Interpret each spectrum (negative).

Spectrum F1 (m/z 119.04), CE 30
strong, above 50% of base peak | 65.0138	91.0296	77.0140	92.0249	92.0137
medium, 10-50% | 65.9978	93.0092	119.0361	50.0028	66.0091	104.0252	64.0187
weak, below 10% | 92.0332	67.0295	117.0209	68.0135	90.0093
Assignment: Not annotated. Elutes at 1025 s.

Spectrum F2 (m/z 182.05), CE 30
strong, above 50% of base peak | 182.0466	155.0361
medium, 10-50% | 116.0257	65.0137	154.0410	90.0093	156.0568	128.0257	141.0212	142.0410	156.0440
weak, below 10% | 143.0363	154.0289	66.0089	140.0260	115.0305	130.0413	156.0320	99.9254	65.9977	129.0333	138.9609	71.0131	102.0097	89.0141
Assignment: Unassigned. Elutes at 1026 s.

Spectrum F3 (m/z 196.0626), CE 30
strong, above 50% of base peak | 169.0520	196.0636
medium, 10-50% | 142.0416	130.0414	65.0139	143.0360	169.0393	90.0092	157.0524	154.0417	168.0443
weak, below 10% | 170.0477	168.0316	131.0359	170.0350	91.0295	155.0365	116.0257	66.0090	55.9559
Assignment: By mass alone: 169.0520 C9H5N4-, 130.0414 C7H4N3-. Elutes at 1025 s.

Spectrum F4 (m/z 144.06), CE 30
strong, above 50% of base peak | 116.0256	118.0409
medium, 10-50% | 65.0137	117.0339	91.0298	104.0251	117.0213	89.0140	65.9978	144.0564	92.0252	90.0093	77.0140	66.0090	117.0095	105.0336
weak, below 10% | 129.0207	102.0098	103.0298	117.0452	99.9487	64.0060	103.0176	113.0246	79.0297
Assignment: No confident match or formula. Elutes at 1026 s.

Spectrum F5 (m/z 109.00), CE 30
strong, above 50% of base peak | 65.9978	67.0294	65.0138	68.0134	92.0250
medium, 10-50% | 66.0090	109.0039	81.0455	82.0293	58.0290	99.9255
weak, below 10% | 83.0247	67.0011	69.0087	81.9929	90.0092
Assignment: Unknown. Elutes at 1026 s.

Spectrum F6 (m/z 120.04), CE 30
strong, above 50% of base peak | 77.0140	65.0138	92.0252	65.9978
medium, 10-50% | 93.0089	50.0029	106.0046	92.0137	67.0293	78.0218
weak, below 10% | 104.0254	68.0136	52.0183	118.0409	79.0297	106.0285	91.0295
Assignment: No confident match or formula. Elutes at 1028 s.

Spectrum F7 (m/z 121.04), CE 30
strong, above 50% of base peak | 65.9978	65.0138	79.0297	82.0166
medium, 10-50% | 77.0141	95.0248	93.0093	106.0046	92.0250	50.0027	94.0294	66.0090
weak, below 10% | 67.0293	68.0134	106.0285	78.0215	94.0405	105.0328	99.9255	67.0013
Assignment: By mass alone: 95.0248 C4H3N2O-, 94.0294 C5H4NO-, 92.0250 C4H2N3-, 79.0297 C4H3N2-. The spectrum may be mixed. Elutes at 1027 s.

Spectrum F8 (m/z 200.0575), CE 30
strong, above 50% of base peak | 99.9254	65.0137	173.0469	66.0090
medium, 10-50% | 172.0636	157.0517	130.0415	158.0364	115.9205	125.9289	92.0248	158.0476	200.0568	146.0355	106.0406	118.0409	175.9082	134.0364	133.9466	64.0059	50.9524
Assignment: By mass alone: 157.0517 C8H5N4-, 118.0409 C6H4N3-, 106.0406 C5H4N3-, 92.0248 C4H2N3-. Elutes at 1024 s.

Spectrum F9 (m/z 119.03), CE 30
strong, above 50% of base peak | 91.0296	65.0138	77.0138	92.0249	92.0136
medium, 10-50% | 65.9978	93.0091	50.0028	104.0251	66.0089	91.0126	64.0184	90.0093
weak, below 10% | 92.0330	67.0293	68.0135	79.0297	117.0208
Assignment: Unassigned. Elutes at 1024 s.

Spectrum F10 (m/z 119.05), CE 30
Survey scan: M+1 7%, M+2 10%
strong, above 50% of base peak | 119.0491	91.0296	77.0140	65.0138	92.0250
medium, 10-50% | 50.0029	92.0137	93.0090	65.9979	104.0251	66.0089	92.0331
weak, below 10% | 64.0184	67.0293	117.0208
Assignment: By mass alone: 92.0250 C4H2N3-, 91.0296 C5H3N2-. Elutes at 1028 s.

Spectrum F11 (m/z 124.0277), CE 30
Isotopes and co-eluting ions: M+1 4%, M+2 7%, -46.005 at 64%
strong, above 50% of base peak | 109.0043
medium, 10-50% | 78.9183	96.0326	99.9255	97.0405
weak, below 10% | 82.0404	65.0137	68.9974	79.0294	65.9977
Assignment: Unassigned. Elutes at 1027 s.

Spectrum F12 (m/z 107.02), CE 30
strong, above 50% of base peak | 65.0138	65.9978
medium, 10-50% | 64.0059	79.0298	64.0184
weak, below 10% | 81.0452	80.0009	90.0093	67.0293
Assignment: No annotation. The spectrum may be mixed. Elutes at 1024 s.

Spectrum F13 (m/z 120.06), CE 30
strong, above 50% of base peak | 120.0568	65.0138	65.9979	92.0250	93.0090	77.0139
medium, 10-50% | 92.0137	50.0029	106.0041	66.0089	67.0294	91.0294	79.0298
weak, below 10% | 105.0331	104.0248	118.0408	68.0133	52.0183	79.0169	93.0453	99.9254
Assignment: Not annotated. Elutes at 1025 s.

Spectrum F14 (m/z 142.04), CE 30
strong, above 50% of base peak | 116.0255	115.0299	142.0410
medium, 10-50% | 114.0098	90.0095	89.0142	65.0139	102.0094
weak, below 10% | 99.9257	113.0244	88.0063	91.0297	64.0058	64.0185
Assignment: By mass alone: 113.0244 C5H5O3-. The spectrum may be mixed. Elutes at 1024 s.

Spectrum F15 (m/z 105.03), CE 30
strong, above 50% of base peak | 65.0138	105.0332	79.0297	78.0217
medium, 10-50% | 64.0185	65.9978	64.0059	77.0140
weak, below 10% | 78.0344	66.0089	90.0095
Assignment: Unknown. Elutes at 1028 s.

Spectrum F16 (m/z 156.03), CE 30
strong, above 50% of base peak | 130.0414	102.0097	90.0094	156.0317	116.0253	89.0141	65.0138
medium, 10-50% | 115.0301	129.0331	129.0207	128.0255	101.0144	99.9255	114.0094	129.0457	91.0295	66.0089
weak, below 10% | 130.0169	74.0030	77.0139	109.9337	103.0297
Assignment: By mass alone: 91.0295 C5H3N2-. The spectrum may be mixed. Elutes at 1025 s.

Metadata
Species: Zea mays
Mass spectrometer: Thermo Q Exactive Orbitrap
Preparation in this study: Reversed phase LC on ACE Excel 2 C18-PFP column (100 x 2.1 mm, 2 um), Thermo Q Exactive Orbitrap, positive and negative mode.
Sample: treatment: control temperature (normal day / normal night); method: negative mode; material: Maize kernel; time: 16 days after pollination; chromatography: Reversed phase; ACE Excel 2 C18-PFP (100 x 2.1mm, 2um)
Data set: 2014 Biotron Experiment Metabolites
Accession: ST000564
